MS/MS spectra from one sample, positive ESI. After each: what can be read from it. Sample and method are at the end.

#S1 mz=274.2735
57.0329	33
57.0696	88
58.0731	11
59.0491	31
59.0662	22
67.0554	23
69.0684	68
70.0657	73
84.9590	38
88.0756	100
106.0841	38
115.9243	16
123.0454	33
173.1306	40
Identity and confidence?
Ion C16H36NO2+, likely [M+H]+ of C16H35NO2; structure open. RT 341 s.
Fragment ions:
  57.0329 C3H5O+
  57.0696 C4H9+
  59.0491 C3H7O+
  70.0657 C4H8N+
  88.0756 C4H10NO+
Possible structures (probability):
  Lauryldiethanolamine, CCCCCCCCCCCCN(CCO)CCO as [M+H]+ (30%)
  Palmitic acid, CCCCCCCCCCCCCCCC(=O)O as [M+NH4]+ (7%)
  none of these (63%)

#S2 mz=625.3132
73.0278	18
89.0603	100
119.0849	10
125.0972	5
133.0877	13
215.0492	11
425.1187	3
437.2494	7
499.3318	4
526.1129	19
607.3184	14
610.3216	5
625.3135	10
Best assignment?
[M+K]+ of C34H50O8; best candidate, uncertain: Cc1cc(CCC(=O)OCCOCCOCCOC(=O)CCc2cc(C)c(O)c(C(C)(C)C)c2)cc(C(C)(C)C)c1O. Class: Benzene and substituted derivatives. Another ion of the same compound would help confirm this. RT 341 s.
Fragment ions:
  73.0278 C3H5O2+
  119.0849 C9H11+
  437.2494 C31H33O2+
  625.3135 precursor

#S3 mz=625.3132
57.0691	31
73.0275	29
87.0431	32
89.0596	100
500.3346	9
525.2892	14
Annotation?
[M+K]+ of C34H50O8; best candidate, uncertain: Cc1cc(CCC(=O)OCCOCCOCCOC(=O)CCc2cc(C)c(O)c(C(C)(C)C)c2)cc(C(C)(C)C)c1O. Class: Benzene and substituted derivatives. Another ion of the same compound would help confirm this. RT 341 s.
Fragment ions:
  57.0691 C4H9+
  73.0275 C3H5O2+
  87.0431 C4H7O2+

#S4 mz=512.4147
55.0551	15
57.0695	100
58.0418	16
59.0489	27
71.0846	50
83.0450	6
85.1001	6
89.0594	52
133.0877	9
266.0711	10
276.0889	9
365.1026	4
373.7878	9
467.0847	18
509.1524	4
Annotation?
Tentatively Dodecylheptaglycol, CCCCCCCCCCCCOCCOCCOCCOCCOCCOCCOCCO or a related isomer (C26H54O8, [M+NH4]+). Class: Organooxygen compounds. RT 342 s.
Fragment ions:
  55.0551 C4H7+
  57.0695 C4H9+
  59.0489 C3H7O+
  71.0846 C5H11+
  85.1001 C6H13+
  89.0594 C4H9O2+
Possible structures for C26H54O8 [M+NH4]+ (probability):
  Dodecylheptaglycol, CCCCCCCCCCCCOCCOCCOCCOCCOCCOCCOCCO (51%)
  none of these (49%)

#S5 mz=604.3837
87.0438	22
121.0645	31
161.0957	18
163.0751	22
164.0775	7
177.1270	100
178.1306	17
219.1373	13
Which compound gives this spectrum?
[M+NH4]+ of C34H50O8, probably Cc1cc(CCC(=O)OCCOCCOCCOC(=O)CCc2cc(C)c(O)c(C(C)(C)C)c2)cc(C(C)(C)C)c1O. RT 343 s.
Fragment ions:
  87.0438 C4H7O2+
  121.0645 C8H9O+
  161.0957 C11H13O+
  163.0751 C10H11O2+
  177.1270 C12H17O+
  219.1373 C14H19O2+
Possible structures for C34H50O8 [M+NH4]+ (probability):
  Cc1cc(CCC(=O)OCCOCCOCCOC(=O)CCc2cc(C)c(O)c(C(C)(C)C)c2)cc(C(C)(C)C)c1O (72%)
  Cc1cc(CCC(=O)OCCOCCOCCOC(=O)CCc2cc(C)c(O)c(C(C)(C)C)c2)cc(CC(C)C)c1O (3%)
  none of these (25%)

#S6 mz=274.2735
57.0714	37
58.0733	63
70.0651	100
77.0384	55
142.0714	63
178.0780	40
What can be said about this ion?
Tentative composition C16H36NO2+. Some main peaks are unassigned, so the spectrum may be mixed. RT 343 s.

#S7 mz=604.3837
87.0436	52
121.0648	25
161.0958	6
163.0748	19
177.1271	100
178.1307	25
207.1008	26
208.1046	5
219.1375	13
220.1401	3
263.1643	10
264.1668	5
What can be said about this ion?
[M+NH4]+ of C34H50O8, probably Cc1cc(CCC(=O)OCCOCCOCCOC(=O)CCc2cc(C)c(O)c(C(C)(C)C)c2)cc(C(C)(C)C)c1O. Class: Benzene and substituted derivatives. RT 344 s.
Fragment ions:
  87.0436 C4H7O2+
  121.0648 C8H9O+
  161.0958 C11H13O+
  163.0748 C10H11O2+
  177.1271 C12H17O+
  207.1008 C12H15O3+
  219.1375 C14H19O2+
  263.1643 C16H23O3+
Possible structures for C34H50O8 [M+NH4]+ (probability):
  Cc1cc(CCC(=O)OCCOCCOCCOC(=O)CCc2cc(C)c(O)c(C(C)(C)C)c2)cc(C(C)(C)C)c1O (85%)
  none of these (15%)

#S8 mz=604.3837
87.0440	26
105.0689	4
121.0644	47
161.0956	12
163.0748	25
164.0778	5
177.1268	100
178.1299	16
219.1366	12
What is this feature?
[M+NH4]+ of C34H50O8, probably Cc1cc(CCC(=O)OCCOCCOCCOC(=O)CCc2cc(C)c(O)c(C(C)(C)C)c2)cc(C(C)(C)C)c1O. Class: Benzene and substituted derivatives. RT 344 s.
Fragment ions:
  87.0440 C4H7O2+
  121.0644 C8H9O+
  161.0956 C11H13O+
  163.0748 C10H11O2+
  177.1268 C12H17O+
  219.1366 C14H19O2+
Possible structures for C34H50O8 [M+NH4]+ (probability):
  Cc1cc(CCC(=O)OCCOCCOCCOC(=O)CCc2cc(C)c(O)c(C(C)(C)C)c2)cc(C(C)(C)C)c1O (72%)
  Cc1cc(CCC(=O)OCCOCCOCCOC(=O)CCc2cc(C)c(O)c(C(C)(C)C)c2)cc(CC(C)C)c1O (3%)
  none of these (25%)

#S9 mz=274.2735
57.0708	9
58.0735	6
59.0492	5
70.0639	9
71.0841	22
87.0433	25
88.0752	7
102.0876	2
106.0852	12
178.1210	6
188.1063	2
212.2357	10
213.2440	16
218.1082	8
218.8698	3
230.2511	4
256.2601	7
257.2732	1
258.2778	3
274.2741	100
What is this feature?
Tentatively Lauryldiethanolamine, CCCCCCCCCCCCN(CCO)CCO or a related isomer (C16H35NO2, [M+H]+). RT 344 s.

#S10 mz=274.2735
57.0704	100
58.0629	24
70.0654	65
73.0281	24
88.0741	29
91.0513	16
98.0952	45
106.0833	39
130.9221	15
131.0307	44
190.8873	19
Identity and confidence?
The ion is C16H36NO2+. This scan alone may not settle the call. RT 344 s.

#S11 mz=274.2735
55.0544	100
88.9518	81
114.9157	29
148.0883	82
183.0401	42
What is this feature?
Tentative composition C16H36NO2+. This scan alone may not settle the call. RT 344 s.

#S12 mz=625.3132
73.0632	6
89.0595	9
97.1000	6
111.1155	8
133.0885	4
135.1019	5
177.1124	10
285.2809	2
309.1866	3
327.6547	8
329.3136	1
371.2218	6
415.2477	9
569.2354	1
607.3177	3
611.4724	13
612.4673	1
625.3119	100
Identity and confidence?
Tentative composition C34H50KO8+. Another ion of the same compound would help confirm this. RT 344 s.

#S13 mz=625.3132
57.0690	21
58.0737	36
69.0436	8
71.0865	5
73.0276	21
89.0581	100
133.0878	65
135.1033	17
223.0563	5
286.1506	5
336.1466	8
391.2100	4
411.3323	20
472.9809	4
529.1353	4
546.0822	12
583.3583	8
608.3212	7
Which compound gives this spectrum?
Low-mass fragments fit 73.0276 C3H5O2+, 57.0690 C4H9+. RT 344 s.

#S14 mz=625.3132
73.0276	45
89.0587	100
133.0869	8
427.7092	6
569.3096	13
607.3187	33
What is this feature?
Tentatively Cc1cc(CCC(=O)OCCOCCOCCOC(=O)CCc2cc(C)c(O)c(C(C)(C)C)c2)cc(C(C)(C)C)c1O or a related isomer (C34H50O8, [M+K]+). Another ion of the same compound would help confirm this. RT 345 s.
Fragment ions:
  73.0276 C3H5O2+

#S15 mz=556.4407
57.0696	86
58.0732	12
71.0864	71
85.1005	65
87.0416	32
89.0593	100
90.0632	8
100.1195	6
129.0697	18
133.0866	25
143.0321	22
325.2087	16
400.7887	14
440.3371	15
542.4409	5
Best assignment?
[M+NH4]+ of C28H58O9; probably Octaethylene glycol monododecyl ether, CCCCCCCCCCCCOCCOCCOCCOCCOCCOCCOCCOCCO or a near isomer. Class: Organooxygen compounds. RT 346 s.
Fragment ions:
  57.0696 C4H9+
  71.0864 C5H11+
  85.1005 C6H13+
  89.0593 C4H9O2+
  129.0697 C10H9+
  133.0866 C6H13O3+
  440.3371 C25H46NO5+
Possible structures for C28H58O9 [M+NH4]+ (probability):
  Octaethylene glycol monododecyl ether, CCCCCCCCCCCCOCCOCCOCCOCCOCCOCCOCCOCCO (71%)
  none of these (29%)

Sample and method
Source: Tunicata
Mass spectrometer: 6545 Q-TOF LC/MS
Preparation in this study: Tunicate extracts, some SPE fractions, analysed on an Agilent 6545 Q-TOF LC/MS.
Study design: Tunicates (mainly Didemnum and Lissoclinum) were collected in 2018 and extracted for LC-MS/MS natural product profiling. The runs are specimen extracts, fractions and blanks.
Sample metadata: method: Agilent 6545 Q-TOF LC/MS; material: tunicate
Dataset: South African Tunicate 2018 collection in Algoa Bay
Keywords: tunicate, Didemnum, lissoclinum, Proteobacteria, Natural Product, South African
